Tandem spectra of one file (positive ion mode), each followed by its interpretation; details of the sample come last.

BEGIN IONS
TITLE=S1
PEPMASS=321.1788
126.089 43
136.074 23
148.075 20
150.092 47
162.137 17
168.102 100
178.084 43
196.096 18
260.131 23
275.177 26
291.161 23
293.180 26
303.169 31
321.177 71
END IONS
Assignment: Best ion formula, uncertain: C17H25N2O4+. This scan alone may not settle the call. It comes off at 239 s.

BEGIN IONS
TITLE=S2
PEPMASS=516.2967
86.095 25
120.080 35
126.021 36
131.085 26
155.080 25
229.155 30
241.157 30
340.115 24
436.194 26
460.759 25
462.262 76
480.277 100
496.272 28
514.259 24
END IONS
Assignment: Tentatively Taurocholic acid, CC(CCC(=O)NCCS(=O)(=O)O)C1CCC2C3C(O)CC4CC(O)CCC4(C)C3CC(O)C12C or a related isomer (C26H45NO7S, [M+H]+). Likely class: Steroids and steroid derivatives. It comes off at 243 s.
Annotated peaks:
  86.095 C5H12N+
  120.080 C8H10N+
  126.021 C2H8NO3S+
  131.085 C10H11+
  241.157 C17H21O+
  480.277 C26H42NO5S+

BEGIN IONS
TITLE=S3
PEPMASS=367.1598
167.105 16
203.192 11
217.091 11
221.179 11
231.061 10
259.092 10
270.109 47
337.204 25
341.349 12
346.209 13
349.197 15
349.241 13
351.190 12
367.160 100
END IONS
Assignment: Best ion formula, uncertain: C19H24N2NaO4+. This scan alone may not settle the call. It comes off at 244 s.

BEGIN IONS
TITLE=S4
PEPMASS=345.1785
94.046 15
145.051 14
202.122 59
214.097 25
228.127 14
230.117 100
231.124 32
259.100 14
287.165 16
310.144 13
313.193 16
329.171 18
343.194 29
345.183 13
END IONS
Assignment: Likely formula C19H24N2O4 ([M+H]+, ion C19H25N2O4+). This scan alone may not settle the call. It comes off at 245 s.
Annotated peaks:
  202.122 C13H16NO+
  230.117 C14H16NO2+
  287.165 C18H23O3+
  310.144 C19H20NO3+
  345.183 C19H25N2O4+ precursor

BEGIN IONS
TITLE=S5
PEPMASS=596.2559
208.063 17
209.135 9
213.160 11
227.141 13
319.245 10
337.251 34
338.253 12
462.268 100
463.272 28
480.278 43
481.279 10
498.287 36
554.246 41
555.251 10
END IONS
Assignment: Tentatively 3-Sulfocholyltaurine, CC(CCC(=O)NCCS(=O)(=O)O)C1CCC2C3C(O)CC4CC(OS(=O)(=O)O)CCC4(C)C3CC(O)C12C or a related isomer (C26H45NO10S2, [M+H]+). Likely class: Steroids and steroid derivatives. It comes off at 246 s.
Annotated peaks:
  208.063 C7H14NO4S+
  209.135 C13H21S+
  227.141 C16H19O+
  337.251 C24H33O+
  498.287 C26H44NO6S+
  554.246 C24H44NO9S2+
Chance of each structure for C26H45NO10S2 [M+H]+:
  19% 3-Sulfocholyltaurine, CC(CCC(=O)NCCS(=O)(=O)O)C1CCC2C3C(O)CC4CC(OS(=O)(=O)O)CCC4(C)C3CC(O)C12C
  81% something else

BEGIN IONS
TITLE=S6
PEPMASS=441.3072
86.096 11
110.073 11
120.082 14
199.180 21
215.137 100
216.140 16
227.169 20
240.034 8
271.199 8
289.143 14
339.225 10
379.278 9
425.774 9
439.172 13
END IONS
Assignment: Likely formula C22H40N4O5 ([M+H]+, ion C22H41N4O5+). Likely class: Polypeptides. This scan alone may not settle the call. It comes off at 247 s.
Annotated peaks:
  86.096 C5H12N+
  199.180 C11H23N2O+
  215.137 C10H19N2O3+
  271.199 C14H27N2O3+
  339.225 C18H31N2O4+
Chance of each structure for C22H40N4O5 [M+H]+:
  4% CCC(C)C(NC(=O)C(N)CC(C)C)C(=O)N1CCCC1C(=O)NC(C(=O)O)C(C)C (in silico)
  4% CC(C)CC(N)C(=O)NC(CC(C)C)C(=O)N1CCCC1C(=O)NC(C(=O)O)C(C)C (in silico)
  3% CCC(C)C(N)C(=O)NC(C(=O)N1CCCC1C(=O)NC(C(=O)O)C(C)C)C(C)CC (in silico)
  89% something else

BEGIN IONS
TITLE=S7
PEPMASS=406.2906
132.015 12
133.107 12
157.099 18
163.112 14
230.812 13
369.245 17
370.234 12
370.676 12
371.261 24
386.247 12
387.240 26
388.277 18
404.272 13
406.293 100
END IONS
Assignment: Best ion formula, uncertain: C24H40NO4+. This scan alone may not settle the call. It comes off at 247 s.

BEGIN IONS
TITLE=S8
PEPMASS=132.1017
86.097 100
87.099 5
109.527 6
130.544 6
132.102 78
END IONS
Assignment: Likely formula C6H13NO2 ([M+H]+, ion C6H14NO2+). Likely class: Carboxylic acids and derivatives. It comes off at 247 s.
Annotated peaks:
  86.097 C5H12N+
  132.102 C6H14NO2+ precursor
Chance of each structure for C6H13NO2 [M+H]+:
  28% Leucine, CC(C)CC(N)C(=O)O
  8% Isoleucine, CCC(C)C(N)C(=O)O
  64% something else

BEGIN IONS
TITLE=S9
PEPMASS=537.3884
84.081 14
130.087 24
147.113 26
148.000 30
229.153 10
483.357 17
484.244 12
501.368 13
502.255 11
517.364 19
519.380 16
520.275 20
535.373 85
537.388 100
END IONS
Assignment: Composition C30H53N2O6+; not identified further. Likely class: Steroids and steroid derivatives. It comes off at 247 s.
Annotated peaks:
  84.081 C5H10N+
  130.087 C6H12NO2+
  147.113 C6H15N2O2+
  229.153 C11H21N2O3+
  483.357 C30H47N2O3+
  501.368 C30H49N2O4+
  519.380 C30H51N2O5+
  537.388 C30H53N2O6+ precursor

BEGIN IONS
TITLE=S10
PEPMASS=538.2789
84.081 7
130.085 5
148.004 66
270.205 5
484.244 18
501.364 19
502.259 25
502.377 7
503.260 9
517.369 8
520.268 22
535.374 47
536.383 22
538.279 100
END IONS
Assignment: Likely formula C26H45NO7S ([M+Na]+, ion C26H45NNaO7S+). Likely class: Steroids and steroid derivatives. It comes off at 249 s.
Annotated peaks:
  84.081 C5H10N+
  130.085 C6H12NO2+
  520.268 C26H43NNaO6S+
  538.279 C26H45NNaO7S+ precursor

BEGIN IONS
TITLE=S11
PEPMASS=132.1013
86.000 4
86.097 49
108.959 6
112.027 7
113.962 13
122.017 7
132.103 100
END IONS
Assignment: Tentatively Leucine, CC(C)CC(N)C(=O)O or a related isomer (C6H13NO2, [M+H]+). Likely class: Carboxylic acids and derivatives. This scan alone may not settle the call. It comes off at 252 s.
Annotated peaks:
  86.097 C5H12N+
  132.103 C6H14NO2+ precursor
Chance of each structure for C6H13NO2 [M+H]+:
  60% Leucine, CC(C)CC(N)C(=O)O
  5% Isoleucine, CCC(C)C(N)C(=O)O
  35% something else

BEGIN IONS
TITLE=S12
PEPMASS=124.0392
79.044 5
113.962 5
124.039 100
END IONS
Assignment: Composition C6H6NO2+; not identified further. This scan alone may not settle the call. It comes off at 254 s.

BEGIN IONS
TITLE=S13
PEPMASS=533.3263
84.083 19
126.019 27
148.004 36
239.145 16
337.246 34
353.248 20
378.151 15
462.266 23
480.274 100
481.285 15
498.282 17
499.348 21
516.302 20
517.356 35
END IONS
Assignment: Tentatively Taurocholic acid, CC(CCC(=O)NCCS(=O)(=O)O)C1CCC2C3C(O)CC4CC(O)CCC4(C)C3CC(O)C12C or a related isomer (C26H45NO7S, [M+NH4]+). Likely class: Steroids and steroid derivatives. It comes off at 254 s.
Annotated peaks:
  126.019 C5H4NO3+
  239.145 C14H23OS+
  337.246 C19H33N2O3+
  462.266 C26H40NO4S+
  480.274 C26H42NO5S+

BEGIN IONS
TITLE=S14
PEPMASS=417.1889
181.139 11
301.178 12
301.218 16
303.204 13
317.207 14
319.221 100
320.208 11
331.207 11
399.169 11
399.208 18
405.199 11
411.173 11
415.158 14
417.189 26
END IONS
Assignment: Best ion formula, uncertain: C20H33O7S+. This scan alone may not settle the call. Much of the strong signal is not assigned to this ion. It comes off at 256 s.

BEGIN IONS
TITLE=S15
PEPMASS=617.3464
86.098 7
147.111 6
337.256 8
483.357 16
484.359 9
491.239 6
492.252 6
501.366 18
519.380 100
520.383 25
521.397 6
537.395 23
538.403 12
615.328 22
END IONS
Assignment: Best ion formula, uncertain: C30H53N2O9S+. This scan alone may not settle the call. It comes off at 257 s.
Annotated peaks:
  147.111 C6H15N2O2+
  483.357 C27H51N2O3S+
  484.359 C27H50NO6+
  491.239 C22H39N2O8S+
  519.380 C30H51N2O5+
  521.397 C30H53N2O5+

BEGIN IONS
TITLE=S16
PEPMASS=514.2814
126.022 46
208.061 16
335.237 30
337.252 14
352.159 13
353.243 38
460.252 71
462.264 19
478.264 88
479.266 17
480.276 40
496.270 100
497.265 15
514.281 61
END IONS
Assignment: Likely formula C26H43NO7S ([M+H]+, ion C26H44NO7S+). Likely class: Steroids and steroid derivatives. It comes off at 259 s.
Annotated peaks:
  126.022 C2H8NO3S+
  337.252 C24H33O+
  352.159 C18H26NO4S+
  460.252 C26H38NO4S+
  478.264 C26H40NO5S+
  496.270 C26H42NO6S+
  514.281 C26H44NO7S+ precursor
Chance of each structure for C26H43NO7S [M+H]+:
  38% 7-oxo-taurodeoxycholate, CC(CCC(=O)NCCS(=O)(=O)O)C1CCC2C3C(=O)CC4CC(O)CCC4(C)C3CC(O)C12C
  62% something else

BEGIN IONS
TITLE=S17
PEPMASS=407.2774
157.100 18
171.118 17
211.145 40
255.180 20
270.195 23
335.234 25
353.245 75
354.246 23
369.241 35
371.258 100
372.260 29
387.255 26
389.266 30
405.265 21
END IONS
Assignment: Likely formula C24H38O5 ([M+H]+, ion C24H39O5+). Likely class: Steroids and steroid derivatives. It comes off at 266 s.
Annotated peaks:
  157.100 C12H13+
  171.118 C13H15+
  335.234 C24H31O+
  353.245 C24H33O2+
  371.258 C24H35O3+
  389.266 C24H37O4+
Chance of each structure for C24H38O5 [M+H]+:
  23% 3-Dehydrocholic acid, CC(CCC(=O)O)C1CCC2C3C(O)CC4CC(=O)CCC4(C)C3CC(O)C12C
  77% something else

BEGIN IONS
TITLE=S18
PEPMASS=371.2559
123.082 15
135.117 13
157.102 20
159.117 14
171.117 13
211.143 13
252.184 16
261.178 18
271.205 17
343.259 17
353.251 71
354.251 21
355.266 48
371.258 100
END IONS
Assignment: Composition C24H35O3+; not identified further. This scan alone may not settle the call. It comes off at 267 s.

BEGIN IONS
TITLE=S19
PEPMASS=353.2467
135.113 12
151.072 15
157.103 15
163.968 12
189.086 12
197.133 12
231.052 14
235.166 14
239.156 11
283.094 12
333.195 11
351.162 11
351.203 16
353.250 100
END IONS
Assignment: Best ion formula, uncertain: C24H33O2+. This scan alone may not settle the call. Much of the strong signal is not assigned to this ion. It comes off at 267 s.

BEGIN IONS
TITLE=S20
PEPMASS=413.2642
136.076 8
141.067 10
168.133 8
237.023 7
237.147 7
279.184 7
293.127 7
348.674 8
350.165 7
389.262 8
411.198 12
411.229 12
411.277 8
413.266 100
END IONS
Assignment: Composition C24H38NaO4+; not identified further. Another ion of the same compound would help confirm this. It comes off at 269 s.

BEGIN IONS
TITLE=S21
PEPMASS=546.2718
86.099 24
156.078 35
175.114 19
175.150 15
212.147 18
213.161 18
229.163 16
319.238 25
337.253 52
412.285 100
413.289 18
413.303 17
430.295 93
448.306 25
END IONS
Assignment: Likely formula C26H43NO9S ([M+H]+, ion C26H44NO9S+). Likely class: Steroids and steroid derivatives. It comes off at 270 s.
Annotated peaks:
  175.114 C9H19OS+
  175.150 C10H23S+
  212.147 C12H22NS+
  213.161 C16H21+
  229.163 C13H25OS+
  412.285 C23H42NO3S+
  430.295 C23H44NO4S+
  448.306 C26H42NO5+
Chance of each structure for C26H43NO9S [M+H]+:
  20% CC(CCC(=O)NCC(=O)O)C1CCC2C3C(OS(=O)(=O)O)CC4CC(O)CCC4(C)C3CC(O)C12C
  7% CC(CCC(=O)NCC(=O)O)C1CCC2C3C(O)CC4CC(OS(=O)(=O)O)CCC4(C)C3CC(O)C12C
  5% Cholane glycine derivative, CC(CCC(=O)NCC(=O)O)C1CCC2C3C(O)CC4CC(O)CCC4(C)C3CC(OS(=O)(=O)O)C12C
  68% something else

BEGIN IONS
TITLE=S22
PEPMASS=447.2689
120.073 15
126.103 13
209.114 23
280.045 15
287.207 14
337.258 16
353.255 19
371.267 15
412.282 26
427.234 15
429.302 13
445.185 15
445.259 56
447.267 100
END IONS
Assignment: Best ion formula, uncertain: C24H40NaO6+. This scan alone may not settle the call. It comes off at 271 s.

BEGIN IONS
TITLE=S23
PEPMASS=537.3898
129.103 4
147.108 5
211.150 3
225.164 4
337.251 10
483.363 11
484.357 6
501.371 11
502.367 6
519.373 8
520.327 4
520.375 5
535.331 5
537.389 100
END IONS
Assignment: Likely formula C30H52N2O6 ([M+H]+, ion C30H53N2O6+). It comes off at 272 s.

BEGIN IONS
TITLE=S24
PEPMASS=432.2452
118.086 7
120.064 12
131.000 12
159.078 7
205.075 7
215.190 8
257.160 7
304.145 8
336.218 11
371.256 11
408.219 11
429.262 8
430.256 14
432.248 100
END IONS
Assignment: Best ion formula, uncertain: C21H35N3NaO5+. This scan alone may not settle the call. It comes off at 273 s.
Annotated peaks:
  118.086 C5H12NO2+
  120.064 C4H10NO3+
  159.078 C9H12NaO+
  205.075 C14H9N2+
  336.218 C19H30NO4+
  432.248 C21H35N3NaO5+ precursor

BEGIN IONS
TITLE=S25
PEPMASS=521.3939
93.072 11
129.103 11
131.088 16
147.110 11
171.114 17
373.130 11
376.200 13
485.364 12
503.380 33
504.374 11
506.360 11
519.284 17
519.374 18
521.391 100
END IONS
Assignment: Best ion formula, uncertain: C30H53N2O5+. It comes off at 273 s.

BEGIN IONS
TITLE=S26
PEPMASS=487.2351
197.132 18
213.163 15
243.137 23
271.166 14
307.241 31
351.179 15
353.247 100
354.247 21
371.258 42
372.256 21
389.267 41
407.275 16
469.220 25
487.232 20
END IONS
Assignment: Likely formula C24H38O8S ([M+H]+, ion C24H39O8S+). It comes off at 277 s.
Annotated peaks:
  197.132 C15H17+
  213.163 C16H21+
  243.137 C16H19O2+
  307.241 C23H31+
  353.247 C21H37O2S+
  371.258 C21H39O3S+
  389.267 C24H37O4+
  407.275 C24H39O5+
  469.220 C24H37O7S+
  487.232 C24H39O8S+ precursor

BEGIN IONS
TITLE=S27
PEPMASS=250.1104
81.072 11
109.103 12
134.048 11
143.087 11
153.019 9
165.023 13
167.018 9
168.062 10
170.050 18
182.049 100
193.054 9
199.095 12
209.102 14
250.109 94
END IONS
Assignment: [M+H]+ of C11H15N5S; best candidate, uncertain: N-(3-methylbut-2-enyl)-2-methylsulfanyl-7H-purin-6-amine, CSc1nc(NCC=C(C)C)c2[nH]cnc2n1. This scan alone may not settle the call. It comes off at 280 s.
Annotated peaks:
  165.023 C6H5N4S+
  170.050 C5H8N5S+
  182.049 C6H8N5S+
  193.054 C8H9N4S+
  250.109 C11H16N5S+ precursor
Chance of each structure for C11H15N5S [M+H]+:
  52% N-(3-methylbut-2-enyl)-2-methylsulfanyl-7H-purin-6-amine, CSc1nc(NCC=C(C)C)c2[nH]cnc2n1
  48% something else

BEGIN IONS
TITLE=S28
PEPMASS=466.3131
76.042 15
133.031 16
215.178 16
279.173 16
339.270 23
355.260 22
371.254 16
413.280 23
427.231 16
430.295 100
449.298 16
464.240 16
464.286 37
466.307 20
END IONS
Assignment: Composition C26H44NO6+; not identified further. This scan alone may not settle the call. It comes off at 280 s.

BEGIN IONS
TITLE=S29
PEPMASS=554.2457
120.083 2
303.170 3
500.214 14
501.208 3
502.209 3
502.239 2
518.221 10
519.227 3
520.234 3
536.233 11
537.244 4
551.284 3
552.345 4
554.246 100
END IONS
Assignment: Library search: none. Candidate ion formulas, none certain: C30H34F2N3O5+, score 0.17; C27H35F3N3O6+, score 0.11. Neutral losses: H2O to 536.233, 3 H2O to 500.214. It comes off at 284 s.

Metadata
Species: Mus musculus
Instrument: maXis
Preparation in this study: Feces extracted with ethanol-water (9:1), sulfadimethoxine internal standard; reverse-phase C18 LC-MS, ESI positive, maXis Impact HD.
Sample: treatment: high-fat diet; time: 6 months; method: reverse phase C18, ESI positive, maXis Impact HD; antibiotics: none; extract: ethanol-water (9:1); material: feces; health: T1d, NASH driven HCC; genotype: Pigr knockout; strain: C57Bl/6
Data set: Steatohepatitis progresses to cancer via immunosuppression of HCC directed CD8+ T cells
